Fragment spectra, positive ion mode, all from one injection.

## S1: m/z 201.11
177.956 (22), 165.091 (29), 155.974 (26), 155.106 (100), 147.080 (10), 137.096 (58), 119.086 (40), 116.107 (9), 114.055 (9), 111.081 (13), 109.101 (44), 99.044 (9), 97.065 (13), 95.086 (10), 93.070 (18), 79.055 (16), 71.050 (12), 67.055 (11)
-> No formula scored well. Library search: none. Retention time: 110 s.

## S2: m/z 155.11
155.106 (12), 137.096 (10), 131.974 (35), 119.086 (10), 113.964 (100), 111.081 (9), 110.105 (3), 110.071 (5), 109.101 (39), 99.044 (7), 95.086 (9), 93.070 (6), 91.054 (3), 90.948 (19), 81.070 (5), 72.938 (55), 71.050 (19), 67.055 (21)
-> No formula scored well. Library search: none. Retention time: 111 s.

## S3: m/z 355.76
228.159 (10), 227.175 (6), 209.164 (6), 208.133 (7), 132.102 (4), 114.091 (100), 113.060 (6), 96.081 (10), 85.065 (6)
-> By mass alone: 114.091 C6H12NO+, 113.060 C6H9O2+, 96.081 C6H10N+, 85.065 C5H9O+. No formula scored well. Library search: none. Retention time: 119 s.

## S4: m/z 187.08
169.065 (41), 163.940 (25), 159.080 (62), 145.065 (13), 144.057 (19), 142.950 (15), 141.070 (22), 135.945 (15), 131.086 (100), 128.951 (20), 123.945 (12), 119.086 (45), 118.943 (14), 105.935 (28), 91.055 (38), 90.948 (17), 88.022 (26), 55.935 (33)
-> No formula scored well. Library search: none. Retention time: 122 s.

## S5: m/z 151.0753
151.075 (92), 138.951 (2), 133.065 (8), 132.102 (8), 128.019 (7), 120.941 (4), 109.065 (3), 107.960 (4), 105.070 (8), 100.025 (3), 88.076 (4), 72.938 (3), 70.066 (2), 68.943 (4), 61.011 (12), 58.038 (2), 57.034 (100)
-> By mass alone: 105.070 C8H9+, 57.034 C3H5O+. No formula scored well. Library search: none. Retention time: 154 s.

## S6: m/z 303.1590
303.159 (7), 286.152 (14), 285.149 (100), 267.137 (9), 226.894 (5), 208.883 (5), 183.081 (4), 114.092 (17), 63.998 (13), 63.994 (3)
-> By mass alone: 114.092 C6H12NO+. No formula scored well. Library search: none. Retention time: 162 s.

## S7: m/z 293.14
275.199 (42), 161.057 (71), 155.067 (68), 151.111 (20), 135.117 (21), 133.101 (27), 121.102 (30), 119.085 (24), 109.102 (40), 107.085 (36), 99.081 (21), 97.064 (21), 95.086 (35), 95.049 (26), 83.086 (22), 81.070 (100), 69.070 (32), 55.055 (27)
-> By mass alone: 135.117 C10H15+, 119.085 C9H11+, 109.102 C8H13+, 107.085 C8H11+, 99.081 C6H11O+, 95.086 C7H11+, 95.049 C6H7O+, 83.086 C6H11+, 81.070 C6H9+, 69.070 C5H9+, 55.055 C4H7+. No formula scored well. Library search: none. Retention time: 187 s.

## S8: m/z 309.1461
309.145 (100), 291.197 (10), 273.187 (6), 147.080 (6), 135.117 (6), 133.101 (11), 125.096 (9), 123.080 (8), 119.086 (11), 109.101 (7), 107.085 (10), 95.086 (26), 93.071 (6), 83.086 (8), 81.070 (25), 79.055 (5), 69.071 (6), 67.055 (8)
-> By mass alone: 135.117 C10H15+, 123.080 C8H11O+, 119.086 C9H11+, 109.101 C8H13+, 107.085 C8H11+, 95.086 C7H11+, 93.071 C7H9+, 83.086 C6H11+, 81.070 C6H9+, 79.055 C6H7+, 67.055 C5H7+. No formula scored well. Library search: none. Retention time: 193 s.

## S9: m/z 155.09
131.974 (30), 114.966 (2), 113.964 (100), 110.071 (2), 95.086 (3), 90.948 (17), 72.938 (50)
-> Reads as inorganic or metal-containing ion. (p = 0.80). Retention time: 193 s.

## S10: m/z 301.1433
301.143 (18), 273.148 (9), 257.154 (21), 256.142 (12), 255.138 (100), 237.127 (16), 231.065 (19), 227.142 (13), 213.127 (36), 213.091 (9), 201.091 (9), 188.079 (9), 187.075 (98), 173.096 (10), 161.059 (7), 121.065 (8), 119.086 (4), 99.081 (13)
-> By mass alone: 121.065 C8H9O+, 99.081 C6H11O+. No formula scored well. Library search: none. Retention time: 197 s.

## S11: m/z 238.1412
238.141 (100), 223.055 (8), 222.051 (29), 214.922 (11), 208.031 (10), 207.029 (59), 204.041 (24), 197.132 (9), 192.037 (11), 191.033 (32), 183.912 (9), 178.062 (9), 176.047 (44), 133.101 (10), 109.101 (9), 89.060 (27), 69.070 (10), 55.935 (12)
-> By mass alone: 109.101 C8H13+, 89.060 C4H9O2+, 69.070 C5H9+. Possible markers: 89.060 (polyethylene glycol unit). No formula scored well. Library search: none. Retention time: 199 s.

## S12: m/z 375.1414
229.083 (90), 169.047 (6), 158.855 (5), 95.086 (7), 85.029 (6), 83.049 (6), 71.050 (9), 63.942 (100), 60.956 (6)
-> By mass alone: 95.086 C7H11+, 85.029 C4H5O2+, 83.049 C5H7O+, 71.050 C4H7O+. No formula scored well. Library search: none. Retention time: 209 s.

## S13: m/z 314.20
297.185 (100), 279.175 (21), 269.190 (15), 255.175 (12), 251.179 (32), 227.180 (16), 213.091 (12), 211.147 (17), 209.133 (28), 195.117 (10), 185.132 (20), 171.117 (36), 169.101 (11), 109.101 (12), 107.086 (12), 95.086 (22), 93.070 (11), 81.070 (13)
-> By mass alone: 109.101 C8H13+, 107.086 C8H11+, 95.086 C7H11+, 93.070 C7H9+, 81.070 C6H9+. No formula scored well. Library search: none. Retention time: 215 s.

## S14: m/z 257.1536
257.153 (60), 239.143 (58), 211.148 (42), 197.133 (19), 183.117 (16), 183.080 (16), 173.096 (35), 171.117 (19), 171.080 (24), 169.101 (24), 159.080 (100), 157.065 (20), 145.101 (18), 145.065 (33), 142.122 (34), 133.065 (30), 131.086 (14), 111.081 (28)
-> By mass alone: 171.117 C13H15+, 169.101 C13H13+, 145.101 C11H13+, 131.086 C10H11+, 111.081 C7H11O+. No formula scored well. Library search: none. Retention time: 219 s.

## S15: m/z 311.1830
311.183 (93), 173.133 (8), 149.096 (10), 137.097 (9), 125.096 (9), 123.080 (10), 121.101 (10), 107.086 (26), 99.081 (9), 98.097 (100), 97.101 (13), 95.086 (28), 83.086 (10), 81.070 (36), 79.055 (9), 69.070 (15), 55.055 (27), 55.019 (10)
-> By mass alone: 173.133 C13H17+, 125.096 C8H13O+, 107.086 C8H11+, 99.081 C6H11O+, 98.097 C6H12N+, 97.101 C7H13+, 95.086 C7H11+, 83.086 C6H11+, 81.070 C6H9+, 79.055 C6H7+, 69.070 C5H9+, 55.055 C4H7+, 55.019 C3H3O+. No formula scored well. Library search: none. Retention time: 219 s.

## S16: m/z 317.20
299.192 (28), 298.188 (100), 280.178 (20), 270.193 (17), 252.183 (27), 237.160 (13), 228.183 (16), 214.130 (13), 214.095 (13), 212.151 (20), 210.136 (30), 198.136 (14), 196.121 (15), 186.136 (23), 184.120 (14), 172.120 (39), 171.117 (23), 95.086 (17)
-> By mass alone: 171.117 C13H15+, 95.086 C7H11+. No formula scored well. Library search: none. Retention time: 219 s.

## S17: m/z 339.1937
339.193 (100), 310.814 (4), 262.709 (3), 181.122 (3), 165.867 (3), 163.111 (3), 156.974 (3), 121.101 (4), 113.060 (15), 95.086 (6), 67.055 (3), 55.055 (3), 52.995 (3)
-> By mass alone: 113.060 C6H9O2+, 95.086 C7H11+, 67.055 C5H7+, 55.055 C4H7+. No formula scored well. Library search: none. Retention time: 225 s.

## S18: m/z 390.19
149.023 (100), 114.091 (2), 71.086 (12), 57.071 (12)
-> By mass alone: 71.086 C5H11+. No formula scored well. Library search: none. Retention time: 226 s.

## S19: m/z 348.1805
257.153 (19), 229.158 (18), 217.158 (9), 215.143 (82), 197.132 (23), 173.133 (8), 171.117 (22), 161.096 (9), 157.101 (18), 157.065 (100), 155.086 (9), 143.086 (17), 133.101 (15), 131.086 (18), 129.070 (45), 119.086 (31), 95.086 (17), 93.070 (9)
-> By mass alone: 173.133 C13H17+, 171.117 C13H15+, 155.086 C12H11+, 143.086 C11H11+, 131.086 C10H11+, 129.070 C10H9+, 119.086 C9H11+, 95.086 C7H11+, 93.070 C7H9+. No formula scored well. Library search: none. Retention time: 227 s.

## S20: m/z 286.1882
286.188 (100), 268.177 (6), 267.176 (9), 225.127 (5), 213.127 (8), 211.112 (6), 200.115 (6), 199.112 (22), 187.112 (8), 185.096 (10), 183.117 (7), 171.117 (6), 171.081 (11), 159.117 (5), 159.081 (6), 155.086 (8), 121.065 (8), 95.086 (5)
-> By mass alone: 159.117 C12H15+, 121.065 C8H9O+, 95.086 C7H11+. No formula scored well. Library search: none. Retention time: 236 s.

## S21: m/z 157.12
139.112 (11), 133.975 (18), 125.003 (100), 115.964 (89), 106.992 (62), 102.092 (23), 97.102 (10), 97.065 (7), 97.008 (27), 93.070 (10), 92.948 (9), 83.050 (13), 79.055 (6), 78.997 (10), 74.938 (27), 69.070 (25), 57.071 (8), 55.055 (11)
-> By mass alone: 102.092 C5H12NO+, 97.065 C6H9O+, 83.050 C5H7O+. No formula scored well. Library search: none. Retention time: 237 s.

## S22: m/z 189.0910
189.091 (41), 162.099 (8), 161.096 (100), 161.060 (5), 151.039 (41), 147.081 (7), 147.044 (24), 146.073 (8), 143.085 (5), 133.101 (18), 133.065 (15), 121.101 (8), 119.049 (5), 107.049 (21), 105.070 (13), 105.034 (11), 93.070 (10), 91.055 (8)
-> By mass alone: 107.049 C7H7O+, 105.070 C8H9+, 93.070 C7H9+, 91.055 C7H7+. No formula scored well. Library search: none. Retention time: 240 s.

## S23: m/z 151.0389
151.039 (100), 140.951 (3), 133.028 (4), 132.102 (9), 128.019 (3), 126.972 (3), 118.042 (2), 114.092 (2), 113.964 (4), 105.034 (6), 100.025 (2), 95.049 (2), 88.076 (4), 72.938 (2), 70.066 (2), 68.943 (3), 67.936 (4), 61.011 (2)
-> By mass alone: 95.049 C6H7O+, 88.076 C4H10NO+. No formula scored well. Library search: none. Retention time: 242 s.

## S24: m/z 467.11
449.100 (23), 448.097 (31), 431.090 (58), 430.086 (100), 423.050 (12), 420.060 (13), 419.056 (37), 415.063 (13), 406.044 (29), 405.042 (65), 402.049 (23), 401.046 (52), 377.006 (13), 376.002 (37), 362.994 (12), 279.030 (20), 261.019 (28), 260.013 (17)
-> No formula scored well. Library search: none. Retention time: 242 s.

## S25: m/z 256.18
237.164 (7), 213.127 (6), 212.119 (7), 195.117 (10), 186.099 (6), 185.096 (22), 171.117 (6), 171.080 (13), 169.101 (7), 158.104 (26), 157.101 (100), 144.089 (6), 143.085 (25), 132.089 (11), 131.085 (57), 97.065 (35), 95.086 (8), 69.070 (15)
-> By mass alone: 171.117 C13H15+, 169.101 C13H13+, 157.101 C12H13+, 143.085 C11H11+, 131.085 C10H11+, 95.086 C7H11+, 69.070 C5H9+. No formula scored well. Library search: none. Retention time: 251 s.

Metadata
Organism or sample type: Euphorbiaceae
Instrument: Q-Exactive Plus
Preparation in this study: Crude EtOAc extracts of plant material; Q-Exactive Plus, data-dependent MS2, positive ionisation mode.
Material: plant crude extract
Setting: New Caledonia
Extract: ethyl acetate
Method: Q-Exactive Plus, ddMS2, positive mode
Study: New Caledonian Euphorbiaceae part1
Accession: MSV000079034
